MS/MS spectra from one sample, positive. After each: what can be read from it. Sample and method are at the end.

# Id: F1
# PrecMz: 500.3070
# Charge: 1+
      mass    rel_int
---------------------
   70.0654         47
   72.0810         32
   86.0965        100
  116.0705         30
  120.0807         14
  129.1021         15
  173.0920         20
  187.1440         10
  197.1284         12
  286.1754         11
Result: C23H42N5O7+; most likely C23H41N5O7 as [M+H]+. No structure assigned. This scan alone may not settle the call. (p = 0.83). Eluted at 2.0 min.
Peak assignments: 70.0654 = C4H8N+; 72.0810 = C4H10N+; 86.0965 = C5H12N+; 116.0705 = C5H10NO2+; 120.0807 = C8H10N+; 129.1021 = C6H13N2O+; 173.0920 = C7H13N2O3+; 187.1440 = C9H19N2O2+; 197.1284 = C10H17N2O2+; 286.1754 = C13H24N3O4+

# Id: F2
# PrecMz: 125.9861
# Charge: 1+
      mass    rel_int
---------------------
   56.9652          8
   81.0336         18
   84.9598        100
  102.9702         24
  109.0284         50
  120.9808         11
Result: Probably not a sample metabolite as such: calcium adduct ion, CaC3H4NO2+. (p = 0.65). Eluted at 2.4 min.

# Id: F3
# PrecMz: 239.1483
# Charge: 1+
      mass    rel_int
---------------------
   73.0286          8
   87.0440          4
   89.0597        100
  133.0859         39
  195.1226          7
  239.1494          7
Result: Likely pentaethylene glycol, OCCOCCOCCOCCOCCO (C10H22O6, [M+H]+). Class: Organooxygen compounds. (p = 0.87). Eluted at 2.1 min.
Peak assignments: 73.0286 = C3H5O2+; 87.0440 = C4H7O2+; 89.0597 = C4H9O2+ (piece *CCOCCO); 133.0859 = C6H13O3+ (piece *CCOCCOCCO); 195.1226 = C8H19O5+; 239.1494 = C10H23O6+ precursor
Structure candidates for C10H22O6 [M+H]+, most likely first: pentaethylene glycol, OCCOCCOCCOCCOCCO: 0.87; not listed: 0.13

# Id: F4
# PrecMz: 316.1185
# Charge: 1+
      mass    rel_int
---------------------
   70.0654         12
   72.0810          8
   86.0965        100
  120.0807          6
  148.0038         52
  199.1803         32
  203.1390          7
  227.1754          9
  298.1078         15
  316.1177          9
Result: Tentatively the lipid FA 10:1;O amide of taurine (C12H23NO5S, [M+Na]+). Another ion of the same compound would help confirm this. (p = 0.50). Eluted at 1.9 min.
Peak assignments: 70.0654 = C4H8N+; 72.0810 = C4H10N+; 86.0965 = C5H12N+; 120.0807 = C8H10N+; 298.1078 = C12H21NNaO4S+; 316.1177 = C12H23NNaO5S+ precursor

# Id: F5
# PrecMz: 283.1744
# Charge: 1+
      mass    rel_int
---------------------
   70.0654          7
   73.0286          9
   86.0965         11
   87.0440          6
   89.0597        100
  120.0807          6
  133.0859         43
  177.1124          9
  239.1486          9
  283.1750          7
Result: By mass alone: 133.0859 C6H13O3+, 120.0807 C8H10N+, 89.0597 C4H9O2+, 87.0440 C4H7O2+, 86.0965 C5H12N+, 73.0286 C3H5O2+, 70.0654 C4H8N+. Commonly read as 133.0859 (polyethylene glycol unit), 89.0597 (polyethylene glycol unit), though other structures fit. Eluted at 2.2 min.

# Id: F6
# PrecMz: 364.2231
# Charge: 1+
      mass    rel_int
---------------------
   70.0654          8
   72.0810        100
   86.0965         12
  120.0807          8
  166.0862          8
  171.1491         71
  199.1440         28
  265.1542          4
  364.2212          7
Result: [M+H]+ of C19H29N3O4; probably Val-Val-Phe, CC(C)C(N)C(=O)NC(C(=O)NC(Cc1ccccc1)C(=O)O)C(C)C or a near isomer. Class: Polypeptides. (p = 0.76). Eluted at 2.0 min.
Peak assignments: 70.0654 = C4H8N+; 72.0810 = C4H10N+; 86.0965 = C5H12N+; 120.0807 = C8H10N+; 166.0862 = C9H12NO2+; 171.1491 = C9H19N2O+; 199.1440 = C10H19N2O2+; 265.1542 = C14H21N2O3+; 364.2212 = C19H30N3O4+ precursor
Structure candidates for C19H29N3O4 [M+H]+, most likely first: Val-Val-Phe, CC(C)C(N)C(=O)NC(C(=O)NC(Cc1ccccc1)C(=O)O)C(C)C: 0.76; not listed: 0.24

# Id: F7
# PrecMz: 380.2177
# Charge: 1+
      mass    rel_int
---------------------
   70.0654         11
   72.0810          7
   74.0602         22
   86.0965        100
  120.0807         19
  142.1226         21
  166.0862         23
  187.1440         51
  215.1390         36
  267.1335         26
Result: Tentatively Ile-Thr-Phe, CCC(C)C(N)C(=O)NC(C(=O)NC(Cc1ccccc1)C(=O)O)C(C)O or a related isomer (C19H29N3O5, [M+H]+). Class: Polypeptides. (p = 0.57). Eluted at 2.1 min.
Peak assignments: 70.0654 = C4H8N+; 72.0810 = C4H10N+; 74.0602 = C3H8NO+; 86.0965 = C5H12N+; 120.0807 = C8H10N+; 142.1226 = C8H16NO+; 166.0862 = C9H12NO2+; 187.1440 = C9H19N2O2+; 215.1390 = C10H19N2O3+; 267.1335 = C13H19N2O4+
Structure candidates for C19H29N3O5 [M+H]+, most likely first: Ile-Thr-Phe, CCC(C)C(N)C(=O)NC(C(=O)NC(Cc1ccccc1)C(=O)O)C(C)O: 0.57; Leu-Thr-Phe, CC(C)CC(N)C(=O)NC(C(=O)NC(Cc1ccccc1)C(=O)O)C(C)O: 0.08; not listed: 0.35

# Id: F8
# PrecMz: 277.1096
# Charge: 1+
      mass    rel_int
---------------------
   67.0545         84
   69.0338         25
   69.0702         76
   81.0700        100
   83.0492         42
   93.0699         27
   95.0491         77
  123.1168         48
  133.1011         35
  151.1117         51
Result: Tentative formulas, best first: C12H21O5S+ 0.79; C15H18ClN2O+ 0.21. If right, neutral C12H20O5S, [M+H]+. Under C12H21O5S+: fragment formulas: 151.1117 C10H15O+, 133.1011 C10H13+, 123.1168 C9H15+, 95.0491 C6H7O+, 93.0699 C7H9+, 83.0492 C5H7O+, 81.0700 C6H9+, 69.0702 C5H9+, 69.0338 C4H5O+, 67.0545 C5H7+. Eluted at 2.2 min.

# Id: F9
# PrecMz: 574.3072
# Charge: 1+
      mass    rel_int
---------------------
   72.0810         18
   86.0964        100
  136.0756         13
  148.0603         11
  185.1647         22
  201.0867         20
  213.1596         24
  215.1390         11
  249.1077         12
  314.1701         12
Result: C25H44N5O10+; most likely C25H43N5O10 as [M+H]+. No structure assigned. This scan alone may not settle the call. (p = 0.91). Eluted at 1.8 min.
Peak assignments: 72.0810 = C4H10N+; 86.0964 = C5H12N+; 136.0756 = C8H10NO+; 148.0603 = C5H10NO4+; 185.1647 = C10H21N2O+; 201.0867 = C8H13N2O4+; 213.1596 = C11H21N2O2+; 215.1390 = C10H19N2O3+; 249.1077 = C9H17N2O6+; 314.1701 = C14H24N3O5+

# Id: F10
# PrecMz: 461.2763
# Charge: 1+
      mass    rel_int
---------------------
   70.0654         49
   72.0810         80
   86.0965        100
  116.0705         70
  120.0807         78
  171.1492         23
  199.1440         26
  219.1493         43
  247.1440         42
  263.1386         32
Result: C24H37N4O5+; most likely C24H36N4O5 as [M+H]+. No structure assigned. Class: Polypeptides. (p = 0.88). Eluted at 2.2 min.
Peak assignments: 70.0654 = C4H8N+; 72.0810 = C4H10N+; 86.0965 = C5H12N+; 116.0705 = C5H10NO2+; 120.0807 = C8H10N+; 171.1492 = C9H19N2O+; 199.1440 = C10H19N2O2+; 219.1493 = C13H19N2O+; 247.1440 = C14H19N2O2+; 263.1386 = C14H19N2O3+
Structure candidates for C24H36N4O5 [M+H]+, most likely first: CC(C)C(NC(=O)C(N)Cc1ccccc1)C(=O)NC(C(=O)N1CCCC1C(=O)O)C(C)C (in silico): 0.13; CC(C)C(N)C(=O)NC(Cc1ccccc1)C(=O)NC(C(=O)N1CCCC1C(=O)O)C(C)C (in silico): 0.03; not listed: 0.84

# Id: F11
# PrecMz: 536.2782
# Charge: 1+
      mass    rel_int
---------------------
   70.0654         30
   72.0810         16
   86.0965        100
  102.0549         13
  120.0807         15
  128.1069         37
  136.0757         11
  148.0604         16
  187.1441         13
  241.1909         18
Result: By mass alone: 148.0604 C5H10NO4+, 136.0757 C8H10NO+, 128.1069 C7H14NO+, 120.0807 C8H10N+, 102.0549 C4H8NO2+, 86.0965 C5H12N+, 72.0810 C4H10N+, 70.0654 C4H8N+. Commonly read as 120.0807 (phenylalanine immonium), 86.0965 (leucine or isoleucine immonium), 70.0654 (proline immonium), though other structures fit. Tentative formulas, best first: C27H42N3O6S+ 0.46. Eluted at 2.2 min.

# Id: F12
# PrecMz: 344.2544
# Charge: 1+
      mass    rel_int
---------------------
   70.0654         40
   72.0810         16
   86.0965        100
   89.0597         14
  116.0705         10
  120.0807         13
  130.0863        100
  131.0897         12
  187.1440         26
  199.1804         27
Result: Tentatively Leu-Ile-Val, CCC(C)C(NC(=O)C(N)CC(C)C)C(=O)NC(C(=O)O)C(C)C or a related isomer (C17H33N3O4, [M+H]+). (p = 0.51). Eluted at 2.0 min.
Peak assignments: 70.0654 = C4H8N+; 72.0810 = C4H10N+; 86.0965 = C5H12N+; 116.0705 = C5H10NO2+; 120.0807 = C8H10N+; 130.0863 = C6H12NO2+; 187.1440 = C9H19N2O2+; 199.1804 = C11H23N2O+
Structure candidates for C17H33N3O4 [M+H]+, most likely first: Leu-Leu-Val, CC(C)CC(N)C(=O)NC(CC(C)C)C(=O)NC(C(=O)O)C(C)C: 0.05; Ile-Leu-Val, CCC(C)C(N)C(=O)NC(CC(C)C)C(=O)NC(C(=O)O)C(C)C: 0.03; Leu-Ile-Val, CCC(C)C(NC(=O)C(N)CC(C)C)C(=O)NC(C(=O)O)C(C)C: 0.03; not listed: 0.89

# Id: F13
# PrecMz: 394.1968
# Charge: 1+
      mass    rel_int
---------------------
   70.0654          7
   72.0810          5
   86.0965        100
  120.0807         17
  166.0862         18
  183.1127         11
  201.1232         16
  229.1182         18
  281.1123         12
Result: C19H28N3O6+; most likely C19H27N3O6 as [M+H]+. No structure assigned. (p = 1.00). Eluted at 2.0 min.
Peak assignments: 70.0654 = C4H8N+; 72.0810 = C4H10N+; 86.0965 = C5H12N+; 120.0807 = C8H10N+; 166.0862 = C9H12NO2+; 183.1127 = C9H15N2O2+; 201.1232 = C9H17N2O3+; 229.1182 = C10H17N2O4+; 281.1123 = C13H17N2O5+
Structure candidates for C19H27N3O6 [M+H]+, most likely first: Ile-Asp-Phe, CCC(C)C(N)C(=O)NC(CC(=O)O)C(=O)NC(Cc1ccccc1)C(=O)O: 0.30; Leu-Asp-Phe, CC(C)CC(N)C(=O)NC(CC(=O)O)C(=O)NC(Cc1ccccc1)C(=O)O: 0.12; not listed: 0.58

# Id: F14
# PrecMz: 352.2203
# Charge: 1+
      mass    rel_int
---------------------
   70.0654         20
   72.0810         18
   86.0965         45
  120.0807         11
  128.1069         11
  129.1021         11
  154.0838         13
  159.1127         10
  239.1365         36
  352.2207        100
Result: C16H31N3NaO4+; most likely C16H31N3O4 as [M+Na]+. No structure assigned. (p = 0.73). Eluted at 1.9 min.
Peak assignments: 70.0654 = C4H8N+; 72.0810 = C4H10N+; 86.0965 = C5H12N+; 120.0807 = C8H10N+; 128.1069 = C7H14NO+; 129.1021 = C6H13N2O+; 154.0838 = C6H13NNaO2+; 159.1127 = C7H15N2O2+; 239.1365 = C10H20N2NaO3+; 352.2207 = C16H31N3NaO4+ precursor
Structure candidates for C16H31N3O4 [M+Na]+, most likely first: Val-Val-Ile, CCC(C)C(NC(=O)C(NC(=O)C(N)C(C)C)C(C)C)C(=O)O: 0.10; Val-Val-Leu, CC(C)CC(NC(=O)C(NC(=O)C(N)C(C)C)C(C)C)C(=O)O: 0.03; not listed: 0.87

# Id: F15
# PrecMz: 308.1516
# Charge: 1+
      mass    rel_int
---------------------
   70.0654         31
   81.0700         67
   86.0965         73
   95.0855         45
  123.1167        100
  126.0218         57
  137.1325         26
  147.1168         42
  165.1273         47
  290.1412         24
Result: Tentatively the lipid FA 11:1;O amide of taurine (C13H25NO5S, [M+H]+). (p = 0.52). Eluted at 2.1 min.
Peak assignments: 70.0654 = C4H8N+; 81.0700 = C6H9+; 86.0965 = C5H12N+; 95.0855 = C7H11+; 123.1167 = C9H15+; 126.0218 = C2H8NO3S+; 137.1325 = C10H17+; 147.1168 = C11H15+; 165.1273 = C11H17O+; 290.1412 = C13H24NO4S+

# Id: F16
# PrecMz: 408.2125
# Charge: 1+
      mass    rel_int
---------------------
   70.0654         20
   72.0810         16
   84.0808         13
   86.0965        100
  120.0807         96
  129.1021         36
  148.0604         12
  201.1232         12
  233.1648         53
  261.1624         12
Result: Tentatively Leu-Phe-Glu, CC(C)CC(N)C(=O)NC(Cc1ccccc1)C(=O)NC(CCC(=O)O)C(=O)O or a related isomer (C20H29N3O6, [M+H]+). Class: Polypeptides. (p = 0.52). Eluted at 1.8 min.
Peak assignments: 70.0654 = C4H8N+; 72.0810 = C4H10N+; 84.0808 = C5H10N+; 86.0965 = C5H12N+; 120.0807 = C8H10N+; 129.1021 = C6H13N2O+; 148.0604 = C5H10NO4+; 201.1232 = C9H17N2O3+; 233.1648 = C14H21N2O+
Structure candidates for C20H29N3O6 [M+H]+, most likely first: Ile-Phe-Glu, CCC(C)C(N)C(=O)NC(Cc1ccccc1)C(=O)NC(CCC(=O)O)C(=O)O: 0.17; Leu-Phe-Glu, CC(C)CC(N)C(=O)NC(Cc1ccccc1)C(=O)NC(CCC(=O)O)C(=O)O: 0.12; not listed: 0.71

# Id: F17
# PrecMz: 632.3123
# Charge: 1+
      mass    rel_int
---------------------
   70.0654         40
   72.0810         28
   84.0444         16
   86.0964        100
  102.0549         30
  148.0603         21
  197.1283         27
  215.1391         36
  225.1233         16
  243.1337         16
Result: Ion formula probably C27H46N5O12+. This scan alone may not settle the call. (p = 0.74). Eluted at 1.9 min.
Peak assignments: 70.0654 = C4H8N+; 72.0810 = C4H10N+; 84.0444 = C4H6NO+; 86.0964 = C5H12N+; 102.0549 = C4H8NO2+; 148.0603 = C5H10NO4+; 197.1283 = C10H17N2O2+; 215.1391 = C10H19N2O3+; 225.1233 = C11H17N2O3+; 243.1337 = C11H19N2O4+

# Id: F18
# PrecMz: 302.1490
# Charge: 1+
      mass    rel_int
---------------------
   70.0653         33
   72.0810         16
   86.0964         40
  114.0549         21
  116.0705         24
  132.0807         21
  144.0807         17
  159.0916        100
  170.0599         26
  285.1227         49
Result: [M+H]+ of C16H19N3O3; probably trp-pro, NC(Cc1c[nH]c2ccccc12)C(=O)N1CCCC1C(=O)O or a near isomer. Class: Carboxylic acids and derivatives. (p = 0.78). Eluted at 1.8 min.
Peak assignments: 70.0653 = C4H8N+; 72.0810 = C4H10N+; 86.0964 = C5H12N+; 114.0549 = C5H8NO2+; 116.0705 = C5H10NO2+; 132.0807 = C9H10N+; 144.0807 = C10H10N+; 159.0916 = C10H11N2+; 170.0599 = C11H8NO+; 285.1227 = C16H17N2O3+
Structure candidates for C16H19N3O3 [M+H]+, most likely first: trp-pro, NC(Cc1c[nH]c2ccccc12)C(=O)N1CCCC1C(=O)O: 0.78; not listed: 0.22

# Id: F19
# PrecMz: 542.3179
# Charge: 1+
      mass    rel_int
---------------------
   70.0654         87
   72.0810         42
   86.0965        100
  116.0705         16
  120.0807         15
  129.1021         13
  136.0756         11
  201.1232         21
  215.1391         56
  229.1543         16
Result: Tentatively CC(C)CC(N)C(=O)NC(CC(=O)O)C(=O)NC(C(=O)N1CCCC1C(=O)NC(C(=O)O)C(C)C)C(C)C or a related isomer (C25H43N5O8, [M+H]+). Class: Polypeptides. (p = 0.51). Eluted at 2.2 min.
Peak assignments: 70.0654 = C4H8N+; 72.0810 = C4H10N+; 86.0965 = C5H12N+; 116.0705 = C5H10NO2+; 120.0807 = C8H10N+; 129.1021 = C6H13N2O+; 136.0756 = C8H10NO+; 201.1232 = C9H17N2O3+; 215.1391 = C10H19N2O3+; 229.1543 = C11H21N2O3+

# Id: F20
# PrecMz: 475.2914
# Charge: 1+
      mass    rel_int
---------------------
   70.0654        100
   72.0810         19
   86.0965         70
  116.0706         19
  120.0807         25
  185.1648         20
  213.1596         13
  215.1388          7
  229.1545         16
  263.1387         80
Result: C25H39N4O5+; most likely C25H38N4O5 as [M+H]+. No structure assigned. Class: Polypeptides. This scan alone may not settle the call. (p = 0.85). Eluted at 2.3 min.
Peak assignments: 70.0654 = C4H8N+; 72.0810 = C4H10N+; 86.0965 = C5H12N+; 116.0706 = C5H10NO2+; 120.0807 = C8H10N+; 185.1648 = C10H21N2O+; 213.1596 = C11H21N2O2+; 215.1388 = C10H19N2O3+; 229.1545 = C11H21N2O3+; 263.1387 = C14H19N2O3+
Structure candidates for C25H38N4O5 [M+H]+, most likely first: CC(C)CC(NC(=O)C1CCCN1C(=O)C(N)C(C)C)C(=O)NC(Cc1ccccc1)C(=O)O (in silico): 0.07; CCC(C)C(NC(=O)C1CCCN1C(=O)C(N)C(C)C)C(=O)NC(Cc1ccccc1)C(=O)O (in silico): 0.03; not listed: 0.90

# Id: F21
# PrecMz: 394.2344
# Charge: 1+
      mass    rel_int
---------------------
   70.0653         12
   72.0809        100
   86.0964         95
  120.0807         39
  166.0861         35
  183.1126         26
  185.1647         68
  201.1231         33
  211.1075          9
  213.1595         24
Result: Tentatively Val-Leu-Tyr, CC(C)CC(NC(=O)C(N)C(C)C)C(=O)NC(Cc1ccc(O)cc1)C(=O)O or a related isomer (C20H31N3O5, [M+H]+). Class: Polypeptides. (p = 0.51). Eluted at 1.8 min.
Peak assignments: 70.0653 = C4H8N+; 72.0809 = C4H10N+; 86.0964 = C5H12N+; 120.0807 = C8H10N+; 166.0861 = C9H12NO2+; 183.1126 = C9H15N2O2+; 185.1647 = C10H21N2O+; 201.1231 = C9H17N2O3+; 211.1075 = C10H15N2O3+; 213.1595 = C11H21N2O2+

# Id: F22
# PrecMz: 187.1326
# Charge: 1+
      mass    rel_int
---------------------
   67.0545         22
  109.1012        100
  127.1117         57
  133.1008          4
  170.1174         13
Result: C10H19O3+; most likely C10H18O3 as [M+H]+. No structure assigned. (p = 0.82). Eluted at 2.1 min.
Peak assignments: 67.0545 = C5H7+; 109.1012 = C8H13+; 127.1117 = C8H15O+; 133.1008 = C10H13+

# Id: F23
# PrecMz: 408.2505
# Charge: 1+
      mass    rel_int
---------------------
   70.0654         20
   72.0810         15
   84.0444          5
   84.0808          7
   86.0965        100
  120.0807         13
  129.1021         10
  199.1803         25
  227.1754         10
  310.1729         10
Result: Tentatively Leu-Ile-Tyr, CCC(C)C(NC(=O)C(N)CC(C)C)C(=O)NC(Cc1ccc(O)cc1)C(=O)O or a related isomer (C21H33N3O5, [M+H]+). Class: Polypeptides. (p = 0.52). Eluted at 1.9 min.
Peak assignments: 70.0654 = C4H8N+; 72.0810 = C4H10N+; 84.0444 = C4H6NO+; 84.0808 = C5H10N+; 86.0965 = C5H12N+; 120.0807 = C8H10N+; 129.1021 = C6H13N2O+; 199.1803 = C11H23N2O+; 227.1754 = C12H23N2O2+
Structure candidates for C21H33N3O5 [M+H]+, most likely first: Leu-Ile-Tyr, CCC(C)C(NC(=O)C(N)CC(C)C)C(=O)NC(Cc1ccc(O)cc1)C(=O)O: 0.05; Leu-Leu-Tyr, CC(C)CC(N)C(=O)NC(CC(C)C)C(=O)NC(Cc1ccc(O)cc1)C(=O)O: 0.05; Ile-Ile-Tyr, CCC(C)C(N)C(=O)NC(C(=O)NC(Cc1ccc(O)cc1)C(=O)O)C(C)CC: 0.03; Ile-Leu-Tyr, CCC(C)C(N)C(=O)NC(CC(C)C)C(=O)NC(Cc1ccc(O)cc1)C(=O)O: 0.03; not listed: 0.84

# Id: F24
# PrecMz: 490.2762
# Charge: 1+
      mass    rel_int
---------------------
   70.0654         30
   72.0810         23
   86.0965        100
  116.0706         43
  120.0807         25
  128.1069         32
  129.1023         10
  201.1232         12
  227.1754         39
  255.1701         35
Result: C22H40N3O9+; most likely C22H39N3O9 as [M+H]+. No structure assigned. Class: Carboxylic acids and derivatives. (p = 0.88). Eluted at 2.2 min.
Peak assignments: 70.0654 = C4H8N+; 72.0810 = C4H10N+; 86.0965 = C5H12N+; 116.0706 = C5H10NO2+; 120.0807 = C8H10N+; 128.1069 = C7H14NO+; 129.1023 = C6H13N2O+; 201.1232 = C9H17N2O3+; 227.1754 = C12H23N2O2+; 255.1701 = C13H23N2O3+

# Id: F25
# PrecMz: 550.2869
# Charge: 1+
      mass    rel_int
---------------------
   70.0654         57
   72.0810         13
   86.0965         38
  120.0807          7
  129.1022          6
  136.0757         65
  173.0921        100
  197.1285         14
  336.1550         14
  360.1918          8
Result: C26H40N5O8+; most likely C26H39N5O8 as [M+H]+. No structure assigned. (p = 0.82). Eluted at 1.7 min.
Peak assignments: 70.0654 = C4H8N+; 72.0810 = C4H10N+; 86.0965 = C5H12N+; 120.0807 = C8H10N+; 129.1022 = C6H13N2O+; 136.0757 = C8H10NO+; 173.0921 = C7H13N2O3+; 197.1285 = C10H17N2O2+; 336.1550 = C16H22N3O5+; 360.1918 = C19H26N3O4+
Structure candidates for C26H39N5O8 [M+H]+, most likely first: CC(C)CC(NC(=O)C(C)N)C(=O)NC(CO)C(=O)NC(Cc1ccc(O)cc1)C(=O)N1CCCC1C(=O)O: 0.06; CC(C)CC(NC(=O)C(Cc1ccc(O)cc1)NC(=O)C1CCCN1C(=O)C(N)CO)C(=O)NC(C)C(=O)O: 0.06; CCC(C)C(N)C(=O)NC(Cc1ccc(O)cc1)C(=O)NC(C(=O)N1CCCC1C(=O)NCC(=O)O)C(C)O (in silico): 0.05; CCC(C)C(NC(=O)C(Cc1ccc(O)cc1)NC(=O)C(N)C(C)O)C(=O)N1CCCC1C(=O)NCC(=O)O (in silico): 0.04; not listed: 0.79

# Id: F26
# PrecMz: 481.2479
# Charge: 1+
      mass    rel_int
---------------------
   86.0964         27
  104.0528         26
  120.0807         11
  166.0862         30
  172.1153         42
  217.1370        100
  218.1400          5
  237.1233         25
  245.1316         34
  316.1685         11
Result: By mass alone: 120.0807 C8H10N+, 86.0964 C5H12N+. Commonly read as 86.0964 (leucine or isoleucine immonium), though other structures fit. Tentative formulas, best first: C23H37N4O5S+ 0.15. Eluted at 2.3 min.

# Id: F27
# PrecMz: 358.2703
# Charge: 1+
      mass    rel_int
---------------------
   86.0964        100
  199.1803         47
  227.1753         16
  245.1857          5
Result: C18H36N3O4+; most likely C18H35N3O4 as [M+H]+. No structure assigned. (p = 0.99). Eluted at 2.2 min.
Peak assignments: 86.0964 = C5H12N+; 199.1803 = C11H23N2O+; 227.1753 = C12H23N2O2+; 245.1857 = C12H25N2O3+
Structure candidates for C18H35N3O4 [M+H]+, most likely first: Leu-leu-leu, CC(C)CC(N)C(=O)NC(CC(C)C)C(=O)NC(CC(C)C)C(=O)O: 0.15; Ile-Ile-Ile, CCC(C)C(N)C(=O)NC(C(=O)NC(C(=O)O)C(C)CC)C(C)CC: 0.04; not listed: 0.81

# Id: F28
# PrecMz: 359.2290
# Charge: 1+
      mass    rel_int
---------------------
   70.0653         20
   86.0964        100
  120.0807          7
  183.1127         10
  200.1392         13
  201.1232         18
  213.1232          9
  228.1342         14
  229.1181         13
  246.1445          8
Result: Tentatively Leu-Asn-Ile, CCC(C)C(NC(=O)C(CC(N)=O)NC(=O)C(N)CC(C)C)C(=O)O or a related isomer (C16H30N4O5, [M+H]+). (p = 0.51). Eluted at 1.9 min.
Peak assignments: 70.0653 = C4H8N+; 86.0964 = C5H12N+; 120.0807 = C8H10N+; 183.1127 = C9H15N2O2+; 200.1392 = C9H18N3O2+; 201.1232 = C9H17N2O3+; 213.1232 = C10H17N2O3+; 228.1342 = C10H18N3O3+; 229.1181 = C10H17N2O4+; 246.1445 = C10H20N3O4+
Structure candidates for C16H30N4O5 [M+H]+, most likely first: Leu-Asn-Ile, CCC(C)C(NC(=O)C(CC(N)=O)NC(=O)C(N)CC(C)C)C(=O)O: 0.17; Ile-Asn-Ile, CCC(C)C(N)C(=O)NC(CC(N)=O)C(=O)NC(C(=O)O)C(C)CC: 0.12; Ile-Asn-Leu, CCC(C)C(N)C(=O)NC(CC(N)=O)C(=O)NC(CC(C)C)C(=O)O: 0.07; Leu-Asn-Leu, CC(C)CC(N)C(=O)NC(CC(N)=O)C(=O)NC(CC(C)C)C(=O)O: 0.06; not listed: 0.58

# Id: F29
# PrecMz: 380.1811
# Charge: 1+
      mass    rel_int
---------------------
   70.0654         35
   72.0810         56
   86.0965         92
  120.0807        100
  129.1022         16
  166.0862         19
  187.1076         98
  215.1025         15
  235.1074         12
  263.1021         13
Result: Tentatively Asp-Val-Phe, CC(C)C(NC(=O)C(N)CC(=O)O)C(=O)NC(Cc1ccccc1)C(=O)O or a related isomer (C18H25N3O6, [M+H]+). Class: Polypeptides. (p = 0.63). Eluted at 1.9 min.
Peak assignments: 70.0654 = C4H8N+; 72.0810 = C4H10N+; 86.0965 = C5H12N+; 120.0807 = C8H10N+; 129.1022 = C6H13N2O+; 166.0862 = C9H12NO2+; 187.1076 = C8H15N2O3+; 215.1025 = C9H15N2O4+; 235.1074 = C12H15N2O3+; 263.1021 = C13H15N2O4+
Structure candidates for C18H25N3O6 [M+H]+, most likely first: Asp-Val-Phe, CC(C)C(NC(=O)C(N)CC(=O)O)C(=O)NC(Cc1ccccc1)C(=O)O: 0.63; not listed: 0.37

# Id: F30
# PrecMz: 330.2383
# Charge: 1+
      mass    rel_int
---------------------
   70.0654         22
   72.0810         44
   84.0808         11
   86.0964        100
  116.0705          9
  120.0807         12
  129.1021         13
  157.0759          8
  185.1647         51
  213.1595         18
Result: C16H32N3O4+; most likely C16H31N3O4 as [M+H]+. No structure assigned. (p = 0.97). Eluted at 1.7 min.
Peak assignments: 70.0654 = C4H8N+; 72.0810 = C4H10N+; 84.0808 = C5H10N+; 86.0964 = C5H12N+; 116.0705 = C5H10NO2+; 120.0807 = C8H10N+; 129.1021 = C6H13N2O+; 157.0759 = C10H9N2+; 185.1647 = C10H21N2O+; 213.1595 = C11H21N2O2+
Structure candidates for C16H31N3O4 [M+H]+, most likely first: Leu-Val-Val, CC(C)CC(N)C(=O)NC(C(=O)NC(C(=O)O)C(C)C)C(C)C: 0.11; Ile-Val-Val, CCC(C)C(N)C(=O)NC(C(=O)NC(C(=O)O)C(C)C)C(C)C: 0.05; Val-Ile-Val, CCC(C)C(NC(=O)C(N)C(C)C)C(=O)NC(C(=O)O)C(C)C: 0.05; Val-Leu-Val, CC(C)CC(NC(=O)C(N)C(C)C)C(=O)NC(C(=O)O)C(C)C: 0.03; not listed: 0.76

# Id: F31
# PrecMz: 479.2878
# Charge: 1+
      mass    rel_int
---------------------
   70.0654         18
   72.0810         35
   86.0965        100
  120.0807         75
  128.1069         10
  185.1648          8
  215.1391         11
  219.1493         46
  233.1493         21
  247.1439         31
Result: By mass alone: 128.1069 C7H14NO+, 120.0807 C8H10N+, 86.0965 C5H12N+, 72.0810 C4H10N+, 70.0654 C4H8N+. Commonly read as 120.0807 (phenylalanine immonium), 86.0965 (leucine or isoleucine immonium), 70.0654 (proline immonium), though other structures fit. Eluted at 2.1 min.

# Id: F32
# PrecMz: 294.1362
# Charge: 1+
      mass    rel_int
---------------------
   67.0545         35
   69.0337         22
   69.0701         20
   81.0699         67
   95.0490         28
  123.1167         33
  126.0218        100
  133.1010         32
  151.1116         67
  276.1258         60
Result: Tentatively the lipid FA 10:1;O amide of taurine (C12H23NO5S, [M+H]+). (p = 0.52). Eluted at 1.8 min.
Peak assignments: 67.0545 = C5H7+; 69.0337 = C4H5O+; 69.0701 = C5H9+; 81.0699 = C6H9+; 95.0490 = C6H7O+; 123.1167 = C9H15+; 126.0218 = C2H8NO3S+; 133.1010 = C10H13+; 151.1116 = C10H15O+; 276.1258 = C12H22NO4S+

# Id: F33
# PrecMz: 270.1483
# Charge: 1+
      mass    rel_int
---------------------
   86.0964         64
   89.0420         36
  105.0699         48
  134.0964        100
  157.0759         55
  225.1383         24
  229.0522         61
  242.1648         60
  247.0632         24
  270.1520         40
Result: Ion formula probably C17H20NO2+. Eluted at 2.4 min.

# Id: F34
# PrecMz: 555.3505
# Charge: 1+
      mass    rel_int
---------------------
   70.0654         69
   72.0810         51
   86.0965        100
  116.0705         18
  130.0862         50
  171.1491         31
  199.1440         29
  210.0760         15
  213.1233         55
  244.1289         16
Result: By mass alone: 171.1491 C9H19N2O+, 130.0862 C6H12NO2+, 116.0705 C5H10NO2+, 86.0965 C5H12N+, 72.0810 C4H10N+, 70.0654 C4H8N+. Commonly read as 86.0965 (leucine or isoleucine immonium), 70.0654 (proline immonium), though other structures fit. Eluted at 2.0 min.

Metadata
Source given for the study: environmental samples
MS platform: Q Exactive
Preparation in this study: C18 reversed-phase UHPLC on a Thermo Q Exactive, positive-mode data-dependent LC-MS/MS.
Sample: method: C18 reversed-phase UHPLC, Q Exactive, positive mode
Dataset: EMP 500 Metabolomics
Tags: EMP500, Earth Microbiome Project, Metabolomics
